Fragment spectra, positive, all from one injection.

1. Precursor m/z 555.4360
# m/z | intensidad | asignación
107.050 | 31 | 
135.117 | 15 | 
145.104 | 43 | 
147.116 | 31 | 
148.116 | 31 | 
149.064 | 14 | 
162.128 | 90 | C11H16N+
163.113 | 87 | 
179.103 | 14 | 
181.123 | 88 | C11H17O2+
182.124 | 14 | 
190.122 | 225 | C12H16NO+
191.121 | 73 | 
192.138 | 21 | 
206.117 | 27 | 
208.131 | 108 | 
209.117 | 120 | C12H17O3+
210.117 | 16 | 
216.101 | 16 | 
218.122 | 37 | 
219.125 | 30 | 
234.111 | 47 | C13H16NO3+
236.128 | 999 | C13H18NO3+
237.130 | 128 | 
238.135 | 15 | 
252.120 | 43 | 
253.131 | 16 | 
254.139 | 401 | C13H20NO4+
255.140 | 82 | 
256.152 | 16 | 
279.154 | 52 | C11H23N2O6+
391.281 | 328 | C19H39N2O6+
392.284 | 115 | 
443.292 | 21 | 
457.366 | 20 | 
497.368 | 23 | 
What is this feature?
Likely formula C31H55NO6 ([M+NH4]+, ion C31H59N2O6+). Another ion of the same compound would help confirm this. Confidence 0.78. It comes off at 8.4 min.

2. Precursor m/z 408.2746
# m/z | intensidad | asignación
119.084 | 63 | 
121.098 | 71 | 
133.101 | 55 | C10H13+
145.101 | 159 | C11H13+
146.062 | 69 | 
147.111 | 69 | 
149.098 | 299 | 
150.100 | 58 | 
152.108 | 67 | 
163.110 | 86 | 
173.095 | 120 | 
174.138 | 57 | 
178.056 | 71 | 
188.103 | 70 | 
190.120 | 120 | 
191.106 | 445 | C12H15O2+
194.083 | 76 | 
201.091 | 79 | C13H13O2+
206.049 | 56 | 
208.133 | 152 | C12H18NO2+
209.111 | 73 | 
219.099 | 112 | 
219.212 | 56 | 
220.105 | 118 | 
225.049 | 71 | 
227.077 | 59 | 
228.025 | 68 | 
232.136 | 212 | 
250.143 | 999 | C14H20NO3+
251.142 | 380 | 
278.135 | 109 | 
279.143 | 126 | 
281.150 | 83 | 
296.147 | 376 | 
319.130 | 74 | 
408.275 | 165 | C23H38NO5+ precursor
What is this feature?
Likely formula C23H37NO5 ([M+H]+, ion C23H38NO5+). Confidence 0.82. It comes off at 6.4 min.
Possible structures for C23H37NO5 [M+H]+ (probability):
- CCCCCCCCOC(=O)Nc1cc(C(C)(C)C)c(O)c(C(C)(C)C(=O)O)c1 (in silico): 0.11
- other: 0.89

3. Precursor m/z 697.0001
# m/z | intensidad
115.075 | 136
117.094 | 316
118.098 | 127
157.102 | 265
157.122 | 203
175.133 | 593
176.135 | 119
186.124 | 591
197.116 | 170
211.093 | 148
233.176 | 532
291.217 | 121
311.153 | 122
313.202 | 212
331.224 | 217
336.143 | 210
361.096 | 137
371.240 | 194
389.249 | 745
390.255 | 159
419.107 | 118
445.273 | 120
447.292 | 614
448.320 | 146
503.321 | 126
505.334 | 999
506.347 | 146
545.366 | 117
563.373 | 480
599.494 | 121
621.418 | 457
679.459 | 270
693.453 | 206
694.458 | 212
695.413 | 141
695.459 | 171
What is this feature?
Low-mass fragments fit 157.102 C12H13+, 115.075 C6H11O2+. It comes off at 8.2 min.

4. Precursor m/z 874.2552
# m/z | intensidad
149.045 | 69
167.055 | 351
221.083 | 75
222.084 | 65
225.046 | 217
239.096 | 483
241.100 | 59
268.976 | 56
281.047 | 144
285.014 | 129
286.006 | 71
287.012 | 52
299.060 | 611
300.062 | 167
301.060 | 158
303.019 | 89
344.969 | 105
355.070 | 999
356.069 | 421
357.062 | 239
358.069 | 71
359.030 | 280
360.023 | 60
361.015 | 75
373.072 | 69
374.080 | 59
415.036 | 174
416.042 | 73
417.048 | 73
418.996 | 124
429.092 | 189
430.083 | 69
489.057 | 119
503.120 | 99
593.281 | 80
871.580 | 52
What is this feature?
Reads as siloxane background ion. A better scan would help confirm this. Confidence 0.93. It comes off at 10.3 min.

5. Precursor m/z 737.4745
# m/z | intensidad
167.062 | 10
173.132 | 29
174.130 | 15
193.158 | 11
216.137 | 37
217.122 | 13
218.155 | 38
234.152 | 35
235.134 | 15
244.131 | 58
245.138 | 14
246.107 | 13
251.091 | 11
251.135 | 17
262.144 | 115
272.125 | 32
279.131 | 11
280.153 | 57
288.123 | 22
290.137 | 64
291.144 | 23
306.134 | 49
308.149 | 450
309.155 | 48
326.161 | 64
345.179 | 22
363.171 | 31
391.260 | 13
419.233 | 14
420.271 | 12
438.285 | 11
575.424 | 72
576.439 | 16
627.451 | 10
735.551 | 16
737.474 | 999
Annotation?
Precursor loses C6H10O5 to 575.424. Low-mass fragments fit 173.132 C13H17+. It comes off at 9.4 min.

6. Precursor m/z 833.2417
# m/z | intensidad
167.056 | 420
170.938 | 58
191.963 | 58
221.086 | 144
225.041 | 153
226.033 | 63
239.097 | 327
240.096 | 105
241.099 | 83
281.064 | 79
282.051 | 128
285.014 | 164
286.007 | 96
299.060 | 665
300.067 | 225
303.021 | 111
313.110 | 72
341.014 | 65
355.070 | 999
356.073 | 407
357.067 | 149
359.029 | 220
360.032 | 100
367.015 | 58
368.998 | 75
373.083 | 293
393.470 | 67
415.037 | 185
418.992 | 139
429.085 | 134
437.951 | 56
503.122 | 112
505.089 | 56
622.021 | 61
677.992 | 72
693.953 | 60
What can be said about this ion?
Reads as siloxane background ion. A better scan would help confirm this. Confidence 0.93. It comes off at 14.0 min.

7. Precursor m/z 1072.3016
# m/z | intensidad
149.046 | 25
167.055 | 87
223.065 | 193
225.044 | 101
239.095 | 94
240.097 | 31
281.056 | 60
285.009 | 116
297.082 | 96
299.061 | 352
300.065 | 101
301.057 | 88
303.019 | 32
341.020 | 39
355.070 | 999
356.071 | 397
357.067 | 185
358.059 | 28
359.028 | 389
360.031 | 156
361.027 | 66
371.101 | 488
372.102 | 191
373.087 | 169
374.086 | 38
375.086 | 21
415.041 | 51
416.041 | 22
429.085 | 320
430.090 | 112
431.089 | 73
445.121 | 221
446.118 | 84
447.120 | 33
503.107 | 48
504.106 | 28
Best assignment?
Reads as siloxane background ion. Confidence 0.95. It comes off at 9.7 min.

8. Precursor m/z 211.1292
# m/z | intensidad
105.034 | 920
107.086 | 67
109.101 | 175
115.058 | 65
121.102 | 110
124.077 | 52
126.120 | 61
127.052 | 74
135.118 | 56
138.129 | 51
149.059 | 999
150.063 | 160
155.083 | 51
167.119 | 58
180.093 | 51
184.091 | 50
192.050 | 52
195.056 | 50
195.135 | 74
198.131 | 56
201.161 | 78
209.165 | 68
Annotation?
No annotation. It comes off at 3.5 min.

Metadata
Organism: Atta texana
Mass spectrometer: maXis
Material: fungus garden
Setting: fungus garden layer B
Method: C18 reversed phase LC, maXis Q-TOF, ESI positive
Extract: dichloromethane-methanol (2:1)
Title: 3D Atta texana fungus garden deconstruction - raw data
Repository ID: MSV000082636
